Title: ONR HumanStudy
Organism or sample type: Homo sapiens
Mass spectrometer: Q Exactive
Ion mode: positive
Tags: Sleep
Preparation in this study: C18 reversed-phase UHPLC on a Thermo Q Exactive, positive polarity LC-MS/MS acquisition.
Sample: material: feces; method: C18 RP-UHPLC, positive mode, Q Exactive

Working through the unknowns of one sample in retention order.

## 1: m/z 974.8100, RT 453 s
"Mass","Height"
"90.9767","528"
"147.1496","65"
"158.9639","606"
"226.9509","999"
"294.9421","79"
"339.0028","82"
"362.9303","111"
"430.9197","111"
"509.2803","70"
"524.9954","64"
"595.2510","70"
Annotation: Likely salt cluster ion: C14H10O24F6Na13+.

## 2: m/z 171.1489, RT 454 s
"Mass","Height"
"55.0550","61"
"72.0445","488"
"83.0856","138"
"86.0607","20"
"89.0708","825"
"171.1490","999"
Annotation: Likely formula C9H18N2O ([M+H]+, ion C9H19N2O+).
Assigned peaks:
- 55.0550 = C4H7+ (loss of C5H12N2O)
- 72.0445 = C3H6NO+ (loss of C6H13N)
- 83.0856 = C6H11+ (loss of C3H8N2O)
- 89.0708 = C3H9N2O+ (loss of C6H10)
- 171.1490 = C9H19N2O+ precursor
Chance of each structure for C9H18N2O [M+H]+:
- 3-Cyclohexyl-1,1-dimethylurea, CN(C)C(=O)NC1CCCCC1, p=0.28
- not listed, p=0.72

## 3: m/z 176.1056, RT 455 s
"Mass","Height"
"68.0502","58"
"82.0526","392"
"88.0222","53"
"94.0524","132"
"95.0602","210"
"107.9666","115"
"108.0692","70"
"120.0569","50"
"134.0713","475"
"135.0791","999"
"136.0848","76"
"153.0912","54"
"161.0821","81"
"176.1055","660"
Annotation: Tentative composition C11H14NO+. This scan alone may not settle the call.
Assigned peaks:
- 68.0502 = C4H6N+ (loss of C7H8O)
- 176.1055 = C11H14NO+ precursor

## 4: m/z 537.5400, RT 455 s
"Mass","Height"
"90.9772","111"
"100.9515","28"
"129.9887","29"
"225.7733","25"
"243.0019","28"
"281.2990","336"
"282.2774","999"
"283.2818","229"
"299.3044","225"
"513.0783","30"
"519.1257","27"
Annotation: Likely formula C34H68N2O2 ([M+H]+, ion C34H69N2O2+). Likely class: Fatty Acyls.
Assigned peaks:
- 282.2774 = C18H36NO+
- 299.3044 = C18H39N2O+
Chance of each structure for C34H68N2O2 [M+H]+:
- N-[2-(hexadecanoylamino)ethyl]hexadecanamide, CCCCCCCCCCCCCCCC(=O)NCCNC(=O)CCCCCCCCCCCCCCC, p=0.56
- not listed, p=0.44

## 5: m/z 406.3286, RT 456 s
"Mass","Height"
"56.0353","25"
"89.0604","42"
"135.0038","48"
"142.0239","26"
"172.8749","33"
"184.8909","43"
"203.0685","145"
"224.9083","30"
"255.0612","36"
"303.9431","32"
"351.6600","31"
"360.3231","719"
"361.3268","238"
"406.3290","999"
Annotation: Tentative composition C23H45NNaO3+. This ion alone may not settle the call.
Assigned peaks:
- 360.3231 = C22H43NNaO+ (loss of CH2O2)
- 406.3290 = C23H45NNaO3+ precursor

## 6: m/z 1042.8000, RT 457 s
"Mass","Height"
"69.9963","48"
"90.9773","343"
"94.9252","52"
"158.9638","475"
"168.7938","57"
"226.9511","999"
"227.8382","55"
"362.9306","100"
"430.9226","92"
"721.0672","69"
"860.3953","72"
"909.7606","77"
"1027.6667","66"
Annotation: Likely salt cluster ion: C15H11O26F6Na14+.

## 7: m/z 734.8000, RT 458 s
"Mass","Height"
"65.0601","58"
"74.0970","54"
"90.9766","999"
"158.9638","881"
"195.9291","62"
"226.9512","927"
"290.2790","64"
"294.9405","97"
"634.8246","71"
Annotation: Likely salt cluster ion: C8H4O10Cl2F12Na6K+.

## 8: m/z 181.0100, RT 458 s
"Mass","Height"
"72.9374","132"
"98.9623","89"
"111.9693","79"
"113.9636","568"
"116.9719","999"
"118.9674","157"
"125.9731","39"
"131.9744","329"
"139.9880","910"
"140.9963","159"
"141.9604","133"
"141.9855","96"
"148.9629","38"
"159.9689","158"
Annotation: Likely inorganic or metal-containing ion.

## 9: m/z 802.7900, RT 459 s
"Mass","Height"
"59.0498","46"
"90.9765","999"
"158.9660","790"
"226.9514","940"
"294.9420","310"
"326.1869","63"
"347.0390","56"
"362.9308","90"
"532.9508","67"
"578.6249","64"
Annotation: Likely salt cluster ion: C9H13O20Cl2Na11K+.

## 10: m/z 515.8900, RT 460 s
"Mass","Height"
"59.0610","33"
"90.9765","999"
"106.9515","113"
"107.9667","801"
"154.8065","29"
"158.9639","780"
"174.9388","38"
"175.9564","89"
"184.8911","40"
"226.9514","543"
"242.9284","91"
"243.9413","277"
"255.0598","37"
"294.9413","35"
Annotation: Likely inorganic or metal-containing ion.

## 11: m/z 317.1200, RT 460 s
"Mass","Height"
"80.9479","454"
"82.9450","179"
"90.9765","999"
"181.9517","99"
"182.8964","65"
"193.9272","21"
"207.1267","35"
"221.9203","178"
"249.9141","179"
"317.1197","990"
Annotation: Tentative composition C12H22NaO8+. This ion alone may not settle the call. Much of the strong signal is not assigned to this ion.

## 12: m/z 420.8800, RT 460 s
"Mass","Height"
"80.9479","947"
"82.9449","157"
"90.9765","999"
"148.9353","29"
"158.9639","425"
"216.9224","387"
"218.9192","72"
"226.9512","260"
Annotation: Likely inorganic or metal-containing ion.

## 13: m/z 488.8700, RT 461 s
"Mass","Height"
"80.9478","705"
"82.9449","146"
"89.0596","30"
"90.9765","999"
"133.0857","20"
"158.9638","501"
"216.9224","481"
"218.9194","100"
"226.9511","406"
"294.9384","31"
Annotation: Likely inorganic or metal-containing ion.

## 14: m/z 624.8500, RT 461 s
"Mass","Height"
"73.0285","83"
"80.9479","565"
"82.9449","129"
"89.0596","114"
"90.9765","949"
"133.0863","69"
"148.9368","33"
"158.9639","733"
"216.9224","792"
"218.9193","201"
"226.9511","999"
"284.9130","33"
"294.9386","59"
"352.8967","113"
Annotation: Likely inorganic or metal-containing ion.

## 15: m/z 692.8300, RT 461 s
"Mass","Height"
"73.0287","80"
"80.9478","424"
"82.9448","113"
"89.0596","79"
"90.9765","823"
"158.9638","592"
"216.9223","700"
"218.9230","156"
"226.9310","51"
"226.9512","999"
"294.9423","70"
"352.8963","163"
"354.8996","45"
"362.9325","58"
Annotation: Likely inorganic or metal-containing ion.

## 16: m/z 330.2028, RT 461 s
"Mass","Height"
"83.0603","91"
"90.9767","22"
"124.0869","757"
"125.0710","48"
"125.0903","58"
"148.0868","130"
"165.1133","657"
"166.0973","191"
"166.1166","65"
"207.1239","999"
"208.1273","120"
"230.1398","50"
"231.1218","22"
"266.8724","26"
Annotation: Small ions: 83.0603 C4H7N2+. Formula candidates: C15H28N3O5+ (79% of fragment height). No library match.

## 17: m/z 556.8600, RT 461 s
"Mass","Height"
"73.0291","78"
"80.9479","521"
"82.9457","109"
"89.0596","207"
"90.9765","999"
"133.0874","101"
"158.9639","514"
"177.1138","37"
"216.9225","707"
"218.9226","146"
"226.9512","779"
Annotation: Likely inorganic or metal-containing ion.

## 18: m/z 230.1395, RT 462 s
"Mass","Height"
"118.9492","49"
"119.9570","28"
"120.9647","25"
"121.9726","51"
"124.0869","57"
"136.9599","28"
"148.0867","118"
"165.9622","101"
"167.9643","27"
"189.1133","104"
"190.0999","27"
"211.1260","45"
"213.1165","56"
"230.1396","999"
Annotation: Tentative composition C12H16N5+.

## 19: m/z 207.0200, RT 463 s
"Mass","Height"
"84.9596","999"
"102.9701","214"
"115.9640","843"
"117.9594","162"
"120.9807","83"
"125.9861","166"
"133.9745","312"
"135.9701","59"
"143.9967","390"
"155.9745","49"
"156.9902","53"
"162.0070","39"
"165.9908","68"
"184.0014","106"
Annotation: Likely inorganic or metal-containing ion.

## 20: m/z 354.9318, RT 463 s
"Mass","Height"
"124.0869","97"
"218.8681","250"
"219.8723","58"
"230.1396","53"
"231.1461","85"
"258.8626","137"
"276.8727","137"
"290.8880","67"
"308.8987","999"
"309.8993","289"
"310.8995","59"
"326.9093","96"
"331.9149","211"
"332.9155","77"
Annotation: Likely inorganic or metal-containing ion.

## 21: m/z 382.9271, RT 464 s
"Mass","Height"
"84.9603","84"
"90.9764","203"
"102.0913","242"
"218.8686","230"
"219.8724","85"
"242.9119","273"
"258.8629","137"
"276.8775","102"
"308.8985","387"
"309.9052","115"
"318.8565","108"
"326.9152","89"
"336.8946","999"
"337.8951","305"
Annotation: Likely inorganic or metal-containing ion.

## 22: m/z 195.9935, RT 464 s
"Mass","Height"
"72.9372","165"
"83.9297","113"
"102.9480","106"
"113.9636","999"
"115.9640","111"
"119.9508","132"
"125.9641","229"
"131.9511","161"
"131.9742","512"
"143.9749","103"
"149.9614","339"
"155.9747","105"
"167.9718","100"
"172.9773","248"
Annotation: Likely inorganic or metal-containing ion.

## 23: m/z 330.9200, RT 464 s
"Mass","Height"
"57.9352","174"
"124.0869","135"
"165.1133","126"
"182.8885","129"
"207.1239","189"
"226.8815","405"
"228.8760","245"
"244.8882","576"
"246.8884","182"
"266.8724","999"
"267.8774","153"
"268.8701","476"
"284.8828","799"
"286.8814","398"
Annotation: Likely inorganic or metal-containing ion.

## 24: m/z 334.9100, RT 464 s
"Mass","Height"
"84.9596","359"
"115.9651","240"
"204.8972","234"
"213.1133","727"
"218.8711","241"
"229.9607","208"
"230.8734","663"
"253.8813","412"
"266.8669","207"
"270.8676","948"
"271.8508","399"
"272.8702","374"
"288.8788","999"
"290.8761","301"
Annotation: Likely inorganic or metal-containing ion.

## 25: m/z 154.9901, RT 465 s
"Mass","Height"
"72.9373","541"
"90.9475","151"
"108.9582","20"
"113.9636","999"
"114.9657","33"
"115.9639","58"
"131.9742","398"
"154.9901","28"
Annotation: Likely inorganic or metal-containing ion.

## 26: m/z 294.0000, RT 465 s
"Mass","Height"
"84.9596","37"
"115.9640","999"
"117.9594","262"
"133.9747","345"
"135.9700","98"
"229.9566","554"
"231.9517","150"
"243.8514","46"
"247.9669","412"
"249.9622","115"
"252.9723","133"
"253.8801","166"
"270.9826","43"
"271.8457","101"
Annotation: Likely inorganic or metal-containing ion.

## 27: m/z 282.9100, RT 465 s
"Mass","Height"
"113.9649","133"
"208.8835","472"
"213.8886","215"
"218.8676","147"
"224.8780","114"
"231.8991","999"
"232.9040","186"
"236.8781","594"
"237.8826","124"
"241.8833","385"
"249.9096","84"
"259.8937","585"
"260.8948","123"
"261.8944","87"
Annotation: Likely inorganic or metal-containing ion.

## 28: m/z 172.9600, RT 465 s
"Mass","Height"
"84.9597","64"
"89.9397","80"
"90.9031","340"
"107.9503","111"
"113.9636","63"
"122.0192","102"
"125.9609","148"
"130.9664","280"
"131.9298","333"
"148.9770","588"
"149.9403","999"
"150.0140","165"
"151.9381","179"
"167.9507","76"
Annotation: Likely inorganic or metal-containing ion.

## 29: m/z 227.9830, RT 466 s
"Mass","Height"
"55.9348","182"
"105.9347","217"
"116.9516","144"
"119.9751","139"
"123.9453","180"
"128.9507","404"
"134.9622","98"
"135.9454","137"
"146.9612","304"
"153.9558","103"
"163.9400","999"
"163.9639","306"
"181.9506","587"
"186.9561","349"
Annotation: Likely inorganic or metal-containing ion.
